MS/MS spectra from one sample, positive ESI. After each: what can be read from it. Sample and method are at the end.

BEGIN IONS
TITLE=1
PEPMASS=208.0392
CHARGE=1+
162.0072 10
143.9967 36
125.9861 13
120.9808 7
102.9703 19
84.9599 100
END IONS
Probably not a sample metabolite as such: calcium adduct ion, CaC7H10N3O2+. RT 1482 s.

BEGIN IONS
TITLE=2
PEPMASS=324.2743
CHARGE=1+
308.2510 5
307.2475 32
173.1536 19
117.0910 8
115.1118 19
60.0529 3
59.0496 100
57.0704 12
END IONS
Likely formula C16H34O5 ([M+NH4]+, ion C16H38NO5+). Likely class: Organooxygen compounds. RT 1486 s.
Peaks: 57.0704 = C4H9+; 59.0496 = C3H7O+; 115.1118 = C7H15O+; 117.0910 = C6H13O2+; 173.1536 = C10H21O2+; 307.2475 = C16H35O5+ loss of NH3
Possible structures for C16H34O5 [M+NH4]+ (probability): CCCCOCC(C)OCC(C)OCC(C)OCC(C)O 0.30; 3-[3-[3-(3-butoxypropoxy)propoxy]propoxy]propan-1-ol, CCCCOCCCOCCCOCCCOCCCO 0.21; 2-[2-[2-(2-butoxypropoxy)propoxy]propoxy]propan-1-ol, CCCCOC(C)COC(C)COC(C)COC(C)CO 0.07; other 0.42

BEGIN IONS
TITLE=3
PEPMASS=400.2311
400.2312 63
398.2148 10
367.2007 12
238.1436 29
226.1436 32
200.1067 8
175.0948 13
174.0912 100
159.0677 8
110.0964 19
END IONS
Likely Mitragynine, CCC1CN2CCc3c([nH]c4cccc(OC)c34)C2CC1C(=COC)C(=O)OC (C23H30N2O4, [M+H]+). The selected precursor is its M+1 isotope peak. RT 1488 s.

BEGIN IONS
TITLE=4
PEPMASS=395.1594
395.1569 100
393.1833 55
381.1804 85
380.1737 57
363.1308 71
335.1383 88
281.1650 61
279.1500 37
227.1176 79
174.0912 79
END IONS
Likely formula C22H22N2O5 ([M+H]+, ion C22H23N2O5+). RT 1489 s.
Peaks: 174.0912 = C11H12NO+; 227.1176 = C14H15N2O+; 279.1500 = C18H19N2O+; 281.1650 = C18H21N2O+; 335.1383 = C20H19N2O3+ loss of C2H4O2; 395.1569 = precursor

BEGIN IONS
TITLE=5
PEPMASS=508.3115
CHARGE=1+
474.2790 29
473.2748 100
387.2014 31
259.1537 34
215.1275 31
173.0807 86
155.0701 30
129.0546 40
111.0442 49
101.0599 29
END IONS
Ion formula probably C24H46NO10+. RT 1493 s.
Peaks: 101.0599 = C5H9O2+; 111.0442 = C6H7O2+; 129.0546 = C6H9O3+; 155.0701 = C8H11O3+; 173.0807 = C8H13O4+; 215.1275 = C11H19O4+; 259.1537 = C13H23O5+; 473.2748 = C24H41O9+ loss of H2O + NH3

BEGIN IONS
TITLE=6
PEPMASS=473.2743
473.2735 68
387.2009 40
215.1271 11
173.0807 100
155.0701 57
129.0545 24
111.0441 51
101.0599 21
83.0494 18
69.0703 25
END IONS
Formula candidates: C24H41O9+ (85% of fragment height). Under C24H41O9+: peaks explained: 387.2009 C19H31O8+, 215.1271 C11H19O4+, 173.0807 C8H13O4+, 155.0701 C8H11O3+, 129.0545 C6H9O3+, 111.0441 C6H7O2+, 101.0599 C5H9O2+, 83.0494 C5H7O+, 69.0703 C5H9+. RT 1493 s.

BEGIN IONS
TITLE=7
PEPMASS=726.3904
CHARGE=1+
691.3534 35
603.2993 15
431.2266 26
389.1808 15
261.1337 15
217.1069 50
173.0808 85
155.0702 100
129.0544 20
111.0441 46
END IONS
Formula candidates: C33H60NO16+ (90% of fragment height). Top candidate: [M+NH4]+ of C33H56O16. Under C33H60NO16+: assigned ions: 691.3534 C33H55O15+, 431.2266 C21H35O9+, 389.1808 C18H29O9+, 261.1337 C12H21O6+, 217.1069 C10H17O5+, 173.0808 C8H13O4+, 155.0702 C8H11O3+, 129.0544 C6H9O3+, 111.0441 C6H7O2+. Neutral losses: H2O + NH3 to 691.3534. RT 1494 s.

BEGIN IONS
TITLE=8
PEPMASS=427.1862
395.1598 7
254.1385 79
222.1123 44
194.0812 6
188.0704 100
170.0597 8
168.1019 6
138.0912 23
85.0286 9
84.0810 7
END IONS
Likely formula C23H26N2O6 ([M+H]+, ion C23H27N2O6+). RT 1494 s.
Peaks: 84.0810 = C5H10N+; 85.0286 = C4H5O2+; 138.0912 = C8H12NO+; 168.1019 = C9H14NO2+; 170.0597 = C11H8NO+; 188.0704 = C11H10NO2+; 194.0812 = C10H12NO3+; 222.1123 = C12H16NO3+; 254.1385 = C13H20NO4+; 395.1598 = C22H23N2O5+ loss of CH4O

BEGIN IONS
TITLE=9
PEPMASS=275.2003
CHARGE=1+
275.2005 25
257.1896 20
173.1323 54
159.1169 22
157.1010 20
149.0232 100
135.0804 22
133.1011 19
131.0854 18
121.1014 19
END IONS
The ion is C18H27O2+. RT 1495 s.
Peaks: 121.1014 = C9H13+; 131.0854 = C10H11+; 133.1011 = C10H13+; 135.0804 = C9H11O+; 157.1010 = C12H13+; 159.1169 = C12H15+; 173.1323 = C13H17+; 257.1896 = C18H25O+ loss of H2O; 275.2005 = precursor
Possible structures for C18H26O2 [M+H]+ (probability): Apo-13-zeaxanthinone, CC(=O)C=CC=C(C)C=CC1=C(C)CC(O)CC1(C)C 0.13; CC(=O)C=CC=C(C)C=CC12OC1(C)CCCC2(C)C 0.09; CC(=O)C=CC=C(C)C=CC1=C(C)C(O)CCC1(C)C 0.04; other 0.74

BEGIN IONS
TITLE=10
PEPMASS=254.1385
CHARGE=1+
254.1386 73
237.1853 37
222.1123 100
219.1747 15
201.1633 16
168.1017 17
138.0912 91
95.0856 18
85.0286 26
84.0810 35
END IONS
Ion formula probably C13H20NO4+. RT 1496 s.
Peaks: 84.0810 = C5H10N+; 85.0286 = C4H5O2+; 95.0856 = C7H11+; 138.0912 = C8H12NO+; 168.1017 = C9H14NO2+ loss of C4H6O2; 222.1123 = C12H16NO3+ loss of CH4O; 254.1386 = precursor

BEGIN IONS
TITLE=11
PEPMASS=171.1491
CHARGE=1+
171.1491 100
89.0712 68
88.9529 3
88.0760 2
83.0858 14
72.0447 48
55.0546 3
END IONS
Likely formula C9H18N2O ([M+H]+, ion C9H19N2O+). RT 1500 s.
Peaks: 55.0546 = C4H7+; 72.0447 = C3H6NO+ loss of C6H13N; 83.0858 = C6H11+ loss of C3H8N2O; 89.0712 = C3H9N2O+ loss of C6H10; 171.1491 = precursor
Possible structures for C9H18N2O [M+H]+ (probability): 3-Cyclohexyl-1,1-dimethylurea, CN(C)C(=O)NC1CCCCC1 0.14; other 0.86

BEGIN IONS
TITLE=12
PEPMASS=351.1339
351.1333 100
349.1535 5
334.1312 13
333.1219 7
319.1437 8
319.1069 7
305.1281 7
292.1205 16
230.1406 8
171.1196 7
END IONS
Ion formula probably C20H19N2O4+. RT 1501 s.
Peaks: 292.1205 = C18H16N2O2+•; 305.1281 = C19H17N2O2+ loss of CH2O2; 319.1069 = C19H15N2O3+ loss of CH4O; 333.1219 = C20H17N2O3+ loss of H2O; 334.1312 = C20H18N2O3+•; 351.1333 = precursor

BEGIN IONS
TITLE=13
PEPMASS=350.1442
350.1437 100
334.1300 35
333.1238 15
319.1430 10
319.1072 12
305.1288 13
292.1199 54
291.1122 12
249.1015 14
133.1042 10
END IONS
Unknown. RT 1502 s.

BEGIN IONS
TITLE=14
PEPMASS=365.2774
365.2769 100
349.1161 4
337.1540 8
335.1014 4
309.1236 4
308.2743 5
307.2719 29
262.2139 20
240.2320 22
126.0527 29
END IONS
Likely Lauramidopropyl betaine, CCCCCCCCCCCC(=O)NCCC[N+](C)(C)CC(=O)[O-] or a close isomer (C19H38N2O3, [M+Na]+). Likely class: Carboxylic acids and derivatives. A better scan would help confirm this. RT 1509 s.
Peaks: 126.0527 = C4H9NNaO2+; 240.2320 = C15H30NO+; 262.2139 = C15H29NNaO+; 307.2719 = C17H36N2NaO+ loss of C2H2O2; 365.2769 = precursor
Possible structures for C19H38N2O3 [M+Na]+ (probability): Lauramidopropyl betaine, CCCCCCCCCCCC(=O)NCCC[N+](C)(C)CC(=O)[O-] 0.81; other 0.19

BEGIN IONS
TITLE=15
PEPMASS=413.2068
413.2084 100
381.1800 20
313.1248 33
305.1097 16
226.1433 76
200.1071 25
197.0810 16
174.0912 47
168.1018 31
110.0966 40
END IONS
Likely formula C23H28N2O5 ([M+H]+, ion C23H29N2O5+). RT 1510 s.
Peaks: 110.0966 = C7H12N+; 168.1018 = C9H14NO2+; 174.0912 = C11H12NO+; 197.0810 = C10H13O4+; 200.1071 = C13H14NO+; 226.1433 = C12H20NO3+; 381.1800 = C22H25N2O4+ loss of CH4O; 413.2084 = precursor

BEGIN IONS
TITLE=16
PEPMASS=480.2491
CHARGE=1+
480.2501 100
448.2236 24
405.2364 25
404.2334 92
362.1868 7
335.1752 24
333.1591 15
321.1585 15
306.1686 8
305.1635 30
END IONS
Ion formula probably C27H34N3O5+. RT 1510 s.
Peaks: 305.1635 = C20H21N2O+; 321.1585 = C20H21N2O2+; 333.1591 = C21H21N2O2+; 335.1752 = C21H23N2O2+; 362.1868 = C22H24N3O2+; 404.2334 = C25H30N3O2+ loss of C2H4O3; 448.2236 = C26H30N3O4+ loss of CH4O; 480.2501 = precursor

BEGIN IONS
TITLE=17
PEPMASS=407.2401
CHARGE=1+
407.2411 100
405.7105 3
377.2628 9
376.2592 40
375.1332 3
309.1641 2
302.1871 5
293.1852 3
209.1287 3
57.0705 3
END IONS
Small ions: 57.0705 C4H9+. RT 1511 s.

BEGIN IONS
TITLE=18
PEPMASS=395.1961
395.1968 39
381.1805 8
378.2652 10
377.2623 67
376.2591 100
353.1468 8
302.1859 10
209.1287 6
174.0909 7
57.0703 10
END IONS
The ion is C23H27N2O4+. A better scan would help confirm this. Some main peaks are unassigned, so the spectrum may be mixed. RT 1512 s.

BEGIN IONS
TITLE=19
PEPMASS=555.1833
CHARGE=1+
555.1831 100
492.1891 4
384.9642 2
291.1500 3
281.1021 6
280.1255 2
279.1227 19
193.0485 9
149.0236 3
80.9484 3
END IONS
Formula candidates: C25H35N2O8S2+ (82% of fragment height). RT 1512 s.

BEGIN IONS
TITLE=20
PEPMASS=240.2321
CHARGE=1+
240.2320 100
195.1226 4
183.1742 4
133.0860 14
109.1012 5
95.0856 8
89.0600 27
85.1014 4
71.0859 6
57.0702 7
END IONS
Ion formula probably C15H30NO+. RT 1513 s.

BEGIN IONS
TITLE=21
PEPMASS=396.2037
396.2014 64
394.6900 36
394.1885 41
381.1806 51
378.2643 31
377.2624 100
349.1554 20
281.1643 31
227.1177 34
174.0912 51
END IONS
Probably not a sample metabolite as such: calcium adduct ion, CaC17H35NO5Na+. RT 1514 s.

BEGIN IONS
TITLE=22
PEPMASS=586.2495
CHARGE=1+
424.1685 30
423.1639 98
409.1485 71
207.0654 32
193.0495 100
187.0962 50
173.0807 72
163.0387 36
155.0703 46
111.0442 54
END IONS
Ion formula probably C27H40NO13+. RT 1515 s.
Peaks: 111.0442 = C6H7O2+; 155.0703 = C8H11O3+; 163.0387 = C9H7O3+; 173.0807 = C8H13O4+; 187.0962 = C9H15O4+; 193.0495 = C10H9O4+; 207.0654 = C11H11O4+; 409.1485 = C20H25O9+; 423.1639 = C21H27O9+

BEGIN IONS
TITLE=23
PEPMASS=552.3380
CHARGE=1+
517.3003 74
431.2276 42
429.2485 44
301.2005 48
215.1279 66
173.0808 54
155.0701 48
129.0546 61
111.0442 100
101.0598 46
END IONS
Ion formula probably C26H50NO11+. RT 1517 s.
Peaks: 101.0598 = C5H9O2+; 111.0442 = C6H7O2+; 129.0546 = C6H9O3+; 155.0701 = C8H11O3+; 173.0808 = C8H13O4+; 215.1279 = C11H19O4+; 301.2005 = C16H29O5+; 517.3003 = C26H45O10+ loss of H2O + NH3

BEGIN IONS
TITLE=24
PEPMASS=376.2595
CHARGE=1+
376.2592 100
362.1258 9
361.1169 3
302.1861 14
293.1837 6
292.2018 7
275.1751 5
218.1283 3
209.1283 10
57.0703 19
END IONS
Likely CC(C)(C)C(=O)Nc1cc(NC(=O)C(C)(C)C)cc(NC(=O)C(C)(C)C)c1 (C21H33N3O3, [M+H]+). Likely class: Benzene and substituted derivatives. RT 1519 s.
Peaks: 57.0703 = C4H9+; 209.1283 = C11H17N2O2+; 218.1283 = C12H16N3O+; 275.1751 = C16H23N2O2+; 292.2018 = C16H26N3O2+ loss of C5H8O; 302.1861 = C17H24N3O2+ loss of C4H10O; 376.2592 = precursor
Possible structures for C21H33N3O3 [M+H]+ (probability): CC(C)(C)C(=O)Nc1cc(NC(=O)C(C)(C)C)cc(NC(=O)C(C)(C)C)c1 0.72; other 0.28

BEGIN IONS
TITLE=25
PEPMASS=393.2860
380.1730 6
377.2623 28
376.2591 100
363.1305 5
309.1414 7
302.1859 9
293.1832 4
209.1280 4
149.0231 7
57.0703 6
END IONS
Tentatively CC(C)(C)C(=O)Nc1cc(NC(=O)C(C)(C)C)cc(NC(=O)C(C)(C)C)c1 (C21H33N3O3, [M+NH4]+). Likely class: Benzene and substituted derivatives. RT 1520 s.
Peaks: 57.0703 = C4H9+; 149.0231 = C8H5O3+; 209.1280 = C11H17N2O2+; 376.2591 = C21H34N3O3+ loss of NH3
Possible structures for C21H33N3O3 [M+NH4]+ (probability): CC(C)(C)C(=O)Nc1cc(NC(=O)C(C)(C)C)cc(NC(=O)C(C)(C)C)c1 0.63; N-[3,5-bis(2-methylbutanoylamino)phenyl]-2-methylbutanamide, CCC(C)C(=O)Nc1cc(NC(=O)C(C)CC)cc(NC(=O)C(C)CC)c1 0.05; other 0.32

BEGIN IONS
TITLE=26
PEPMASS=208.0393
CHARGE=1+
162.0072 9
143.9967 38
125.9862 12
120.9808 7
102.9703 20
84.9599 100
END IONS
Probably not a sample metabolite as such: calcium adduct ion, CaC7H10N3O2+. RT 1520 s.

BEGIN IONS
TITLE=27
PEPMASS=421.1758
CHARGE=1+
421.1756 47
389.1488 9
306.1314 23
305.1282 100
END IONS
Likely formula C24H24N2O5 ([M+H]+, ion C24H25N2O5+). RT 1523 s.
Peaks: 305.1282 = C19H17N2O2+; 389.1488 = C23H21N2O4+ loss of CH4O; 421.1756 = precursor

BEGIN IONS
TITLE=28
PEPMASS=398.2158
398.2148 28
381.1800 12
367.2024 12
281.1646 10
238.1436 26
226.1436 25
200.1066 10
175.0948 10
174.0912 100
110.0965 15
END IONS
Likely formula C23H28N2O4 ([M+H]+, ion C23H29N2O4+). The selected precursor is its M+1 isotope peak. RT 1527 s.

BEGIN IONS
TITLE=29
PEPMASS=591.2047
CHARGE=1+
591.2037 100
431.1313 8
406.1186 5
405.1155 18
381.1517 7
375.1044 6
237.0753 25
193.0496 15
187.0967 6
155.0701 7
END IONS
Ion formula probably C27H36NaO13+. RT 1529 s.
Peaks: 155.0701 = C8H11O3+; 187.0967 = C9H15O4+; 193.0496 = C10H9O4+; 237.0753 = C12H13O5+; 375.1044 = C17H20NaO8+; 381.1517 = C17H26NaO8+; 405.1155 = C18H22NaO9+; 591.2037 = precursor

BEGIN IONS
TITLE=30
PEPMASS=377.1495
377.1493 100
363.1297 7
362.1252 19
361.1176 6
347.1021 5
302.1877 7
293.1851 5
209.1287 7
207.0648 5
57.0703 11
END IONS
Ion formula probably C22H21N2O4+. A better scan would help confirm this. RT 1531 s.
Peaks: 57.0703 = C4H9+; 207.0648 = C11H11O4+; 347.1021 = C20H15N2O4+ loss of C2H6; 361.1176 = C21H17N2O4+ loss of CH4; 362.1252 = C21H18N2O4+•; 377.1493 = precursor

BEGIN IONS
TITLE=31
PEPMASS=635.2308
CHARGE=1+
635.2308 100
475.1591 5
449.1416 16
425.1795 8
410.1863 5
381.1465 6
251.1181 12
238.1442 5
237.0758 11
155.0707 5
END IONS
Likely formula C29H40O14 ([M+Na]+, ion C29H40NaO14+). This ion alone may not settle the call. RT 1535 s.
Peaks: 155.0707 = C8H11O3+; 237.0758 = C12H13O5+; 449.1416 = C20H26NaO10+; 635.2308 = precursor

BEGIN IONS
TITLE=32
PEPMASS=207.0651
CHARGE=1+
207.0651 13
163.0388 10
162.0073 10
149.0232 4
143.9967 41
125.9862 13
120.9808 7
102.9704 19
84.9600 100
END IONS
Probably not a sample metabolite as such: calcium adduct ion, CaC5H15N2O4+. RT 1536 s.

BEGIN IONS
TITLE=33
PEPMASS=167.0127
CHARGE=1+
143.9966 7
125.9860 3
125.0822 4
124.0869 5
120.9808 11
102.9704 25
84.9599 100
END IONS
Likely inorganic or metal-containing ion. RT 1536 s.

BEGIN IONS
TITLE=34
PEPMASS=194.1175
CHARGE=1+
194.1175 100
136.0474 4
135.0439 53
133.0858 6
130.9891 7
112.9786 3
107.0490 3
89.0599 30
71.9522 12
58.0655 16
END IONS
Ion formula probably C11H16NO2+. The call may need more than this one scan. RT 1537 s.
Peaks: 58.0655 = C3H8N+; 107.0490 = C7H7O+ loss of C4H9NO; 135.0439 = C8H7O2+ loss of C3H9N; 194.1175 = precursor

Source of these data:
Species: Mitragyna speciosa
Instrument: Q Exactive Plus
Sample metadata: method: positive mode, Q Exactive Plus; strain: red vein; material: leaf
Study: Mitragyna speciosa alkaloid fraction from MeOH crude extract
